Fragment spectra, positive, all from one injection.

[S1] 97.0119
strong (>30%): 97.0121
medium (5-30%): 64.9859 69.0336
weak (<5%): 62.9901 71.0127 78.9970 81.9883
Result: Neutral losses: CH4O to 64.9859. It comes off at 2.6 min.

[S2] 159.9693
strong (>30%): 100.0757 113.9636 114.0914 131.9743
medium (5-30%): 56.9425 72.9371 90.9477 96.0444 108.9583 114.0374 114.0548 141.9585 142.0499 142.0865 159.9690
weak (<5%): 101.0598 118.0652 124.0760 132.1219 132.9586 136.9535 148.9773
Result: Reads as inorganic or metal-containing ion. It comes off at 2.6 min.

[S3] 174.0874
strong (>30%): 70.0652 [C4H8N+] 85.0648 [C5H9O+] 114.0549 [C5H8NO2+] 174.0871 [C6H12N3O3+ precursor]
medium (5-30%): 60.0559 67.0544 [C5H7+] 71.0492 [C4H7O+] 71.0685 88.0757 [C4H10NO+] 130.0975 [C5H12N3O+] 130.1226
weak (<5%): 57.0702 [C4H9+] 112.0869 [C5H10N3+]
Result: C6H12N3O3+; most likely C6H11N3O3 as [M+H]+. No structure assigned. It comes off at 2.3 min.
Possible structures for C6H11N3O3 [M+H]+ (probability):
  2-oxoarginine, N=C(N)NCCCC(=O)C(=O)O (38%)
  5-(hydrazinylmethylideneamino)-2-oxopentanoic acid, NN=CNCCCC(=O)C(=O)O (6%)
  other (56%)

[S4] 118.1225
strong (>30%): 100.1121 [C6H14N+] 118.1226 [C6H16NO+ precursor]
medium (5-30%): 72.0808 [C4H10N+]
weak (<5%): 74.0965 [C4H12N+]
Result: Likely N,N-Diethylethanolamine, CCN(CC)CCO (C6H15NO, [M+H]+). It comes off at 2.4 min.
Possible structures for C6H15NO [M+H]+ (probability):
  N,N-Diethylethanolamine, CCN(CC)CCO (74%)
  other (26%)

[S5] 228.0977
strong (>30%): 110.0713 [C5H8N3+] 156.0768 [C6H10N3O2+] 182.0925 [C8H12N3O2+] 228.0980 [C9H14N3O4+ precursor]
medium (5-30%): 210.0877 [C9H12N3O3+]
Result: [M+H]+ of C9H13N3O4; probably 2-(1-carboxyethylamino)-3-(1H-imidazol-5-yl)propanoic acid, CC(NC(Cc1cnc[nH]1)C(=O)O)C(=O)O or a near isomer. It comes off at 2.6 min.

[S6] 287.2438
strong (>30%): 100.0757 [C5H10NO+] 171.1492 [C9H19N2O+] 287.2438 [C14H31N4O2+ precursor]
medium (5-30%): 110.0601 [C6H8NO+] 111.0634
weak (<5%): 269.2333 [C14H29N4O+]
Result: Likely N1,N12-Diacetylspermine, CC(=O)NCCCNCCCCNCCCNC(C)=O (C14H30N4O2, [M+H]+). It comes off at 2.6 min.
Possible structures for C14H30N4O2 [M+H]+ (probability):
  N1,N12-Diacetylspermine, CC(=O)NCCCNCCCCNCCCNC(C)=O (71%)
  other (29%)

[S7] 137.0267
strong (>30%): 57.0338 [C3H5O+] 81.0005 [CH5O2S+] 137.0267 [C4H9O3S+ precursor]
medium (5-30%): 62.9901 [CH3OS+] 65.0057 [CH5OS+] 75.0441 [C3H7O2+] 78.9849 [CH3O2S+] 81.0699 95.0161 [C2H7O2S+] 95.0855
weak (<5%): 90.9477
Result: C4H9O3S+; most likely C4H8O3S as [M+H]+. No structure assigned. Likely class: Sulfonyls. It comes off at 2.4 min.

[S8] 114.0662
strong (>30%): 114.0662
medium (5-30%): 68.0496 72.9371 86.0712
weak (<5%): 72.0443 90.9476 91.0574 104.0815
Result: [M+H]+ of C4H7N3O; probably Creatinine, CN1CC(=O)NC1=N or a near isomer. It comes off at 2.6 min.

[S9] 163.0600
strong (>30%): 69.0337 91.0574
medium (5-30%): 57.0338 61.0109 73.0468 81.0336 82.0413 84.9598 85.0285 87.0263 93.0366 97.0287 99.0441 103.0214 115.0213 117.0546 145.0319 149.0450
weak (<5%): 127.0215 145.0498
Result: The ion is C6H11O5+. It comes off at 2.5 min.

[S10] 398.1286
strong (>30%): 138.0550 [C7H8NO2+] 168.0656 [C8H10NO3+] 186.0760 [C8H12NO4+] 204.0867 [C8H14NO5+]
medium (5-30%): 126.0546 [C6H8NO2+] 144.0654 [C6H10NO3+] 222.0968 [C8H16NO6+] 380.1185 [C14H22NO11+]
weak (<5%): 141.0181 [C6H5O4+]
Result: Tentatively beta-GlcpA-(1->3)-GalpNAc, CC(=O)NC1C(O)OC(CO)C(O)C1OC1OC(C(=O)O)C(O)C(O)C1O or a related isomer (C14H23NO12, [M+H]+). It comes off at 2.4 min.
Possible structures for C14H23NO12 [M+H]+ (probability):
  beta-GlcpA-(1->3)-GalpNAc, CC(=O)NC1C(O)OC(CO)C(O)C1OC1OC(C(=O)O)C(O)C(O)C1O (57%)
  alpha-GlcNAc-(1->4)-GlcA, CC(=O)NC1C(OC2C(C(=O)O)OC(O)C(O)C2O)OC(CO)C(O)C1O (4%)
  other (39%)

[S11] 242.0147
strong (>30%): 78.9671 [CH3S2+] 120.0113 [C3H6NO2S+] 152.9674 [C3H5O3S2+] 224.9884 [C6H9O5S2+] 242.0149 [C6H12NO5S2+ precursor]
medium (5-30%): 73.0284 [C3H5O2+] 74.0059 [C2H4NS+] 74.9899 [C2H3OS+] 90.9670 [C2H3S2+] 106.9619 [C2H3OS2+] 124.9725 [C2H5O2S2+] 134.9569 [C3H3O2S2+] 196.0097 [C5H10NO3S2+]
Result: Likely 3-Mercaptolactate-cysteine disulfide, NC(CSSCC(O)C(=O)O)C(=O)O (C6H11NO5S2, [M+H]+). It comes off at 2.4 min.
Possible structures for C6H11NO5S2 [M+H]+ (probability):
  3-Mercaptolactate-cysteine disulfide, NC(CSSCC(O)C(=O)O)C(=O)O (75%)
  other (25%)

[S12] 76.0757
strong (>30%): 58.0654 [C3H8N+] 59.0732 76.0757 [C3H10NO+ precursor]
Result: Likely Trimethylamine N-oxide, C[N+](C)(C)[O-] (C3H9NO, [M+H]+). Likely class: Organonitrogen compounds. It comes off at 2.2 min.
Possible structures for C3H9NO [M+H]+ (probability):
  Trimethylamine N-oxide, C[N+](C)(C)[O-] (90%)
  other (10%)

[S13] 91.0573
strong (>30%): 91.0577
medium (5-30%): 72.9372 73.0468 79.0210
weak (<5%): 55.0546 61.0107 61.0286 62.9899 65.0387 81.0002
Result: Neutral losses: H2O to 73.0468. It comes off at 2.3 min.

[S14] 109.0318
strong (>30%): 62.9901 [CH3OS+] 65.0057 [CH5OS+] 81.0335 109.0314 [C3H9O2S+ precursor]
medium (5-30%): 53.0389 67.0544 81.0005 [CH5O2S+] 91.0211 [C3H7OS+]
Result: C3H9O2S+; most likely C3H8O2S as [M+H]+. No structure assigned. It comes off at 2.4 min.

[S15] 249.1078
strong (>30%): 120.0655 [C4H10NO3+]
medium (5-30%): 74.0600 [C3H8NO+] 84.0444 [C4H6NO+] 102.0549 [C4H8NO2+] 130.0500 [C5H8NO3+] 186.0760 [C8H12NO4+] 231.0974 [C9H15N2O5+] 232.0814 [C9H14NO6+] 249.1081 [C9H17N2O6+ precursor]
weak (<5%): 185.0924 [C8H13N2O3+]
Result: Likely gamma-glutamylthreonine, CC(O)C(NC(=O)CCC(N)C(=O)O)C(=O)O (C9H16N2O6, [M+H]+). Likely class: Carboxylic acids and derivatives. It comes off at 2.4 min.
Possible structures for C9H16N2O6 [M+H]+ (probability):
  gamma-glutamylthreonine, CC(O)C(NC(=O)CCC(N)C(=O)O)C(=O)O (77%)
  other (23%)

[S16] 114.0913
strong (>30%): 86.0712 114.0913 [C6H12NO+ precursor]
medium (5-30%): 55.0546 [C4H7+] 60.0447 [C2H6NO+] 72.0444 [C3H6NO+] 72.0808 [C4H10N+] 72.9372
weak (<5%): 90.9477 91.0573 104.0817
Result: Tentative composition C6H12NO+. It comes off at 2.3 min.

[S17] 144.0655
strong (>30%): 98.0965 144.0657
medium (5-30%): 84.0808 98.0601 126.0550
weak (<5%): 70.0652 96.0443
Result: C6H10NO3+; most likely C6H9NO3 as [M+H]+. No structure assigned. It comes off at 2.5 min.

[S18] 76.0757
strong (>30%): 58.0654 [C3H8N+] 59.0732 76.0757 [C3H10NO+ precursor]
Result: Tentatively Trimethylamine N-oxide, C[N+](C)(C)[O-] (C3H9NO, [M+H]+). It comes off at 2.5 min.
Possible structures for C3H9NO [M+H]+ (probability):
  Trimethylamine N-oxide, C[N+](C)(C)[O-] (64%)
  other (36%)

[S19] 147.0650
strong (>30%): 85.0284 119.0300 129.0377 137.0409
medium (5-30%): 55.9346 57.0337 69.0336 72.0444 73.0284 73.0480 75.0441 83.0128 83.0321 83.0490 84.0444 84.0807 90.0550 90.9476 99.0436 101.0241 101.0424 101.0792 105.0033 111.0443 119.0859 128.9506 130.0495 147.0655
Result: C6H11O4+; most likely C6H10O4 as [M+H]+. No structure assigned. Much of the strong signal is not assigned to this ion. It comes off at 2.4 min.

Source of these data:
Species: Homo sapiens
Sample metadata: method: LC-MS/MS positive, data-dependent MS2 setting IE0; treatment: nonsmokers; material: urine
Dataset: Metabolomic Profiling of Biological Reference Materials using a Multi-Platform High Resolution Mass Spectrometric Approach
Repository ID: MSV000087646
